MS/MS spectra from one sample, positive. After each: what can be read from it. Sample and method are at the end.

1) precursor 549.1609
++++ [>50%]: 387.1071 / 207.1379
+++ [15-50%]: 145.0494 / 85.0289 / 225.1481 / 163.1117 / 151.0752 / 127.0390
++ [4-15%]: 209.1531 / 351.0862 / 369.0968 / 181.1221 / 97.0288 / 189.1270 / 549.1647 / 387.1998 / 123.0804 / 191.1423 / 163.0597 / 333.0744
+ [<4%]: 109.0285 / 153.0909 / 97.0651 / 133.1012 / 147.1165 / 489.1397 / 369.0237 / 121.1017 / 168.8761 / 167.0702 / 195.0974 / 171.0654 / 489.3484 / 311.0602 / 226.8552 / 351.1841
[M+H]+ of C26H28O13; a weak lead is O=c1cc(-c2ccccc2)oc2c(C3OC(CO)C(O)C(O)C3O)c(O)c(C3OC(CO)C(O)C3O)c(O)c12 or something close to it. Class: Flavonoids. A better scan would help confirm this. Retention 4.3 min.
Fragment ions: 549.1647 = C26H29O13+ (precursor); 387.1071 = C20H19O8+; 369.0968 = C20H17O7+; 351.0862 = C20H15O6+; 207.1379 = C13H19O2+; 181.1221 = C11H17O2+; 163.1117 = C11H15O+; 151.0752 = C9H11O2+; 145.0494 = C6H9O4+; 127.0390 = C6H7O3+; 123.0804 = C8H11O+; 97.0288 = C5H5O2+; 85.0289 = C4H5O2+
Candidates for C26H28O13 [M+H]+, with the chance of each: Chrysin 6-C-arabinoside 8-C-glucoside, O=c1cc(-c2ccccc2)oc2c(C3OC(CO)C(O)C(O)C3O)c(O)c(C3OCC(O)C(O)C3O)c(O)c12 9%; Chrysin 6-C-glucoside 8-C-arabinoside, O=c1cc(-c2ccccc2)oc2c(C3OCC(O)C(O)C3O)c(O)c(C3OC(CO)C(O)C(O)C3O)c(O)c12 9%; O=c1cc(-c2ccccc2)oc2c(C3OC(CO)C(O)C3O)c(O)c(C3OC(CO)C(O)C(O)C3O)c(O)c12 5%; O=c1cc(-c2ccccc2)oc2c(C3OC(CO)C(O)C(O)C3O)c(O)c(C3OC(CO)C(O)C3O)c(O)c12 5%; other 72%

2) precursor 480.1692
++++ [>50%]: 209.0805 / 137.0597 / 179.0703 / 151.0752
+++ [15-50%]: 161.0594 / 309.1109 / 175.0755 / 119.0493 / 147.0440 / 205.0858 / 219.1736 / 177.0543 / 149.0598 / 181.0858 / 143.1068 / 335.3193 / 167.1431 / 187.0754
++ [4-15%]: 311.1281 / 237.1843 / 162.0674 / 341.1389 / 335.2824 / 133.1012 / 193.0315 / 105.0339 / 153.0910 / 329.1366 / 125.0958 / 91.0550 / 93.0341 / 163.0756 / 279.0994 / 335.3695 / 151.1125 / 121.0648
Likely formula C19H26O13 ([M+NH4]+, ion C19H30NO13+). A better scan would help confirm this. Retention 4.0 min.
Fragment ions: 205.0858 = C12H13O3+; 187.0754 = C12H11O2+; 181.0858 = C10H13O3+; 179.0703 = C10H11O3+; 175.0755 = C11H11O2+; 167.1431 = C11H19O+; 163.0756 = C10H11O2+; 162.0674 = C10H10O2+•; 161.0594 = C10H9O2+; 153.0910 = C9H13O2+; 151.1125 = C10H15O+; 151.0752 = C9H11O2+; 149.0598 = C9H9O2+; 147.0440 = C9H7O2+; 143.1068 = C8H15O2+; 137.0597 = C8H9O2+; 133.1012 = C10H13+; 125.0958 = C8H13O+; 121.0648 = C8H9O+; 119.0493 = C8H7O+; 105.0339 = C7H5O+; 93.0341 = C6H5O+; 91.0550 = C7H7+

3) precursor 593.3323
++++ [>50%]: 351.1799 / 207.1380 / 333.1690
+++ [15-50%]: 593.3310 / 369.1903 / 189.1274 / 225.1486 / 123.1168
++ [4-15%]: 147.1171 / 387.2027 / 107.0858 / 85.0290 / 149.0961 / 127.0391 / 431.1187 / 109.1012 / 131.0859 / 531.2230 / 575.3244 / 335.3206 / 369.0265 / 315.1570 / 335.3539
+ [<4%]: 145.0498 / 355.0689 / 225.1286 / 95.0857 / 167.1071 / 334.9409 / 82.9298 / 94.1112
Ion formula probably C32H49O10+. Retention 3.9 min.
Fragment ions: 593.3310 = C32H49O10+ (precursor); 575.3244 = C32H47O9+ loss of H2O; 387.2027 = C19H31O8+; 225.1486 = C13H21O3+; 207.1380 = C13H19O2+; 189.1274 = C13H17O+; 149.0961 = C10H13O+; 147.1171 = C11H15+; 131.0859 = C10H11+; 127.0391 = C6H7O3+; 123.1168 = C9H15+; 109.1012 = C8H13+; 107.0858 = C8H11+; 85.0290 = C4H5O2+

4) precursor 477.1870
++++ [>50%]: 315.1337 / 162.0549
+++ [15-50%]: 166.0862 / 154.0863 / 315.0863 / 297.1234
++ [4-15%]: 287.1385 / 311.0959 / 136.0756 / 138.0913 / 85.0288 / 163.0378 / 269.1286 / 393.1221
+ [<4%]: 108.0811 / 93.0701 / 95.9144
Mass differences fit C6H12O6 to 297.1234. Ranked ion formulas (unconfirmed): C23H29N2O9+ 0.57. If right, neutral C23H28N2O9, [M+H]+. If C23H29N2O9+: fragments: 315.1337 C17H19N2O4+, 315.0863 C17H15O6+, 297.1234 C17H17N2O3+, 269.1286 C16H17N2O2+, 166.0862 C9H12NO2+, 162.0549 C9H8NO2+, 154.0863 C8H12NO2+, 138.0913 C8H12NO+, 136.0756 C8H10NO+, 85.0288 C4H5O2+. Retention 4.2 min.

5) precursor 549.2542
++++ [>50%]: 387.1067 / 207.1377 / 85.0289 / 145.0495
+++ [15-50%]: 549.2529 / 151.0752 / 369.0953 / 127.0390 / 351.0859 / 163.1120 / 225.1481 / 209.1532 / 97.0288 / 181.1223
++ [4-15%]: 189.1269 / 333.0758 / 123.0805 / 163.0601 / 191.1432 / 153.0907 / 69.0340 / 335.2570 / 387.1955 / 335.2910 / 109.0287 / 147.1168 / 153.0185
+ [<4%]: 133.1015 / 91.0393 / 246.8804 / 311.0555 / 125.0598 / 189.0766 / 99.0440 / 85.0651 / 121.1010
Composition C25H41O13+; not identified further. Retention 4.3 min.

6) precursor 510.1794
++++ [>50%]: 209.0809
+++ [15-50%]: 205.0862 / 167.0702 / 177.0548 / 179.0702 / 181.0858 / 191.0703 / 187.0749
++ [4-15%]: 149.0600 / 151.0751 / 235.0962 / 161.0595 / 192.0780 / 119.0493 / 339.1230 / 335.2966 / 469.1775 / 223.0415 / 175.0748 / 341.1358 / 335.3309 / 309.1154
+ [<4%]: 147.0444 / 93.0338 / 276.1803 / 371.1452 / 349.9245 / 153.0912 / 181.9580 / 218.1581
Ion formula probably C24H32NO9S+. Retention 3.9 min.
Fragment ions: 339.1230 = C20H19O5+; 309.1154 = C16H21O4S+; 209.0809 = C11H13O4+; 205.0862 = C12H13O3+; 191.0703 = C11H11O3+; 181.0858 = C10H13O3+; 179.0702 = C10H11O3+; 177.0548 = C10H9O3+; 167.0702 = C9H11O3+; 161.0595 = C10H9O2+; 151.0751 = C9H11O2+; 149.0600 = C9H9O2+; 119.0493 = C8H7O+

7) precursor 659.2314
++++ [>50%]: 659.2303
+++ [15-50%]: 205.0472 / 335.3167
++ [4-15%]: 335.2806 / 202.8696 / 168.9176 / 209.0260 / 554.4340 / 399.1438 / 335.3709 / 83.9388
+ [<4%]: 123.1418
Ion formula probably C31H40NaO14+. Retention 3.9 min.

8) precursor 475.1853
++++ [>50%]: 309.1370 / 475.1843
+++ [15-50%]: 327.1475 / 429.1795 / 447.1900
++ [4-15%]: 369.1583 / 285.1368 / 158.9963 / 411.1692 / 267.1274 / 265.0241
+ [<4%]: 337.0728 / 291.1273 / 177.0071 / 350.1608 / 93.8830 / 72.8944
Ion formula probably C25H28N2NaO6+. This ion alone may not settle the call. Retention 3.8 min.
Fragment ions: 475.1843 = C25H28N2NaO6+ (precursor); 447.1900 = C24H28N2NaO5+ loss of CO; 429.1795 = C24H26N2NaO4+ loss of CH2O2; 411.1692 = C24H24N2NaO3+ loss of CH2O2 + H2O; 369.1583 = C22H22N2NaO2+; 327.1475 = C20H20N2NaO+; 309.1370 = C20H18N2Na+; 285.1368 = C18H18N2Na+

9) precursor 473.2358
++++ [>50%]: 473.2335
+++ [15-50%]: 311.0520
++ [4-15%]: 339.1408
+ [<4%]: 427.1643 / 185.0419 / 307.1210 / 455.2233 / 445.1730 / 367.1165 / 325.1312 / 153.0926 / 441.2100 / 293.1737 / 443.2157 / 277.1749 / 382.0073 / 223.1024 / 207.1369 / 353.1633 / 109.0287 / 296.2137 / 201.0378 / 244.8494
Ranked ion formulas (unconfirmed): C25H31F2N4O3+ 0.15. Retention 4.1 min.

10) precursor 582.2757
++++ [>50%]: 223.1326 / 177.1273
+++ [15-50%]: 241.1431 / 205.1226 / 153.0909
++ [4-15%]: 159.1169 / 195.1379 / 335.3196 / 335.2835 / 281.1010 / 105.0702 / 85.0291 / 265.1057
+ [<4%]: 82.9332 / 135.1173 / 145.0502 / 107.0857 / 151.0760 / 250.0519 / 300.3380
Likely formula C25H40O14 ([M+NH4]+, ion C25H44NO14+). Retention 3.8 min.
Fragment ions: 205.1226 = C13H17O2+; 195.1379 = C12H19O2+; 177.1273 = C12H17O+; 159.1169 = C12H15+; 153.0909 = C9H13O2+; 105.0702 = C8H9+; 85.0291 = C4H5O2+

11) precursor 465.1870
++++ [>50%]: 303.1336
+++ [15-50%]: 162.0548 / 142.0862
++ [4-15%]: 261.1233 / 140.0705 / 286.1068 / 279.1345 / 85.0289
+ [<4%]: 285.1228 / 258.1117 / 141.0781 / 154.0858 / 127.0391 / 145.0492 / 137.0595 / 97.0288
Likely formula C22H28N2O9 ([M+H]+, ion C22H29N2O9+). A better scan would help confirm this. Retention 3.8 min.
Fragment ions: 303.1336 = C13H21NO7+•; 279.1345 = C14H19N2O4+; 261.1233 = C14H17N2O3+; 162.0548 = C9H8NO2+; 142.0862 = C7H12NO2+; 140.0705 = C7H10NO2+; 85.0289 = C4H5O2+

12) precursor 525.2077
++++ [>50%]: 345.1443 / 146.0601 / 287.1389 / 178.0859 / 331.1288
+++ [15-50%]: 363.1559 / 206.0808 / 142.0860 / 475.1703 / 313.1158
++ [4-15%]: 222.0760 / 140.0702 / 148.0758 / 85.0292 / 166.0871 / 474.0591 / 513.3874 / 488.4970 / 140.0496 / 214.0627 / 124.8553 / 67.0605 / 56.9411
Mass differences fit C6H10O5 to 363.1559, C6H12O6 to 345.1443. Fragments with one fitting formula: 85.0292 C4H5O2+. Retention 4.3 min.

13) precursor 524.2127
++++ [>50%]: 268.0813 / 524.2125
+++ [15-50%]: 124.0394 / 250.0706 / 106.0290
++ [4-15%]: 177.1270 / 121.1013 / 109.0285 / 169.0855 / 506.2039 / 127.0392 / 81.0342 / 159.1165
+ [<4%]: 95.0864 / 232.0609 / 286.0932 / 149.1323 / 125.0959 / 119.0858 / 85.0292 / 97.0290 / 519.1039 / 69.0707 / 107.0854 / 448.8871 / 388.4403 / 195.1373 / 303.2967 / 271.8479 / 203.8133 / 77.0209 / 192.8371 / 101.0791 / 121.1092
Ion formula probably C25H34NO11+. Retention 3.8 min.
Fragment ions: 524.2125 = C25H34NO11+ (precursor); 506.2039 = C25H32NO10+ loss of H2O; 127.0392 = C6H7O3+; 124.0394 = C6H6NO2+; 121.1013 = C9H13+; 109.0285 = C6H5O2+; 106.0290 = C6H4NO+; 81.0342 = C5H5O+

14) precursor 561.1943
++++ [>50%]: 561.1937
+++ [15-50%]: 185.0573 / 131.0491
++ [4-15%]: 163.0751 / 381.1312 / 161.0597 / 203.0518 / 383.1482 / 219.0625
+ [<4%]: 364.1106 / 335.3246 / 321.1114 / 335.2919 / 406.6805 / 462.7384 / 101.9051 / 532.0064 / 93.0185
[M+Na]+ of C26H34O12; a weak lead is COc1cc(C(O)C(CO)Oc2ccc(C=CCOC3OC(CO)C(O)C(O)C3O)cc2OC)ccc1O or something close to it. Retention 4.0 min.
Fragment ions: 561.1937 = C26H34NaO12+ (precursor); 383.1482 = C20H24NaO6+; 381.1312 = C20H22NaO6+; 321.1114 = C18H18NaO4+; 185.0573 = C10H10NaO2+; 163.0751 = C10H11O2+; 161.0597 = C10H9O2+; 131.0491 = C9H7O+
Candidates for C26H34O12 [M+Na]+, with the chance of each: COc1cc(C(O)C(CO)Oc2ccc(C=CCOC3OC(CO)C(O)C(O)C3O)cc2OC)ccc1O 14%; COc1cc(C(OC2OC(CO)C(O)C(O)C2O)C(CO)Oc2ccc(C=CCO)cc2OC)ccc1O 5%; other 81%

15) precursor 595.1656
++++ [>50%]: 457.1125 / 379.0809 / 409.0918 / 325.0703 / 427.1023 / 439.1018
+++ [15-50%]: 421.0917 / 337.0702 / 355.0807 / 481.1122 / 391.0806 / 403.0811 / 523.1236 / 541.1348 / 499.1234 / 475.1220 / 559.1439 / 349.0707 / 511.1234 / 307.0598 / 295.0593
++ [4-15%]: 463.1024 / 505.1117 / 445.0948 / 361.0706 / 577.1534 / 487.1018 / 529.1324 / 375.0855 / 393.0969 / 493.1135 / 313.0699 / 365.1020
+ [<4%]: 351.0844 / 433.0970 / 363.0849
Composition C27H31O15+; not identified further. A better scan would help confirm this. Retention 3.8 min.

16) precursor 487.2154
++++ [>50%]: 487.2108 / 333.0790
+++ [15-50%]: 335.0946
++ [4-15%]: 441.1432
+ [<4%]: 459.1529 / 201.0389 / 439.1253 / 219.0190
Ranked ion formulas (unconfirmed): C21H36NaO11+ 0.23. Retention 4.1 min.

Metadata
Study organism: Viridiplantae
MS platform: Orbitrap Fusion
This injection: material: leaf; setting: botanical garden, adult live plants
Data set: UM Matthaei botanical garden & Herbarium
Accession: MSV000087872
